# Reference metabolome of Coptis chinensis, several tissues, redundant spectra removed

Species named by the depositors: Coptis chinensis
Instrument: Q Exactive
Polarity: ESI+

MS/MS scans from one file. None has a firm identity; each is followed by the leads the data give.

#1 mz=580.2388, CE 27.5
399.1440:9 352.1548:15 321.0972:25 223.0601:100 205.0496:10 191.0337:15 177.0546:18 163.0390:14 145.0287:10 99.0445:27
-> Best ion formula, uncertain: C28H38NO12+. Confidence 0.87.
Peak formulas, by exact mass: 399.1440 = C22H23O7+ (C6H15NO5 lost) | 352.1548 = C21H22NO4+ | 321.0972 = C16H17O7+ | 223.0601 = C11H11O5+ | 205.0496 = C11H9O4+ | 191.0337 = C10H7O4+ | 177.0546 = C10H9O3+ | 163.0390 = C9H7O3+ | 145.0287 = C9H5O2+ | 99.0445 = C5H7O2+

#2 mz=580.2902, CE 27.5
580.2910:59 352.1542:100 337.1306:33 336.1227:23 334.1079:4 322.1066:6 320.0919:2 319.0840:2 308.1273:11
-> Tentative formulas, best first: C33H42NO8+, score 0.70. The first would be C33H41NO8 as [M+H]+. Under C33H42NO8+: assigned ions: 352.1542 C21H22NO4+, 336.1227 C20H18NO4+, 334.1079 C20H16NO4+, 322.1066 C19H16NO4+, 308.1273 C19H18NO3+. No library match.

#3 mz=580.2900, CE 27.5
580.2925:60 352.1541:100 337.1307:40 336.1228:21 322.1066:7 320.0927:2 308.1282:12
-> Tentative formulas, best first: C33H42NO8+, score 0.75. The first would be C33H41NO8 as [M+H]+. Under C33H42NO8+: fragments: 352.1541 C21H22NO4+, 336.1228 C20H18NO4+, 322.1066 C19H16NO4+, 308.1282 C19H18NO3+. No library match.
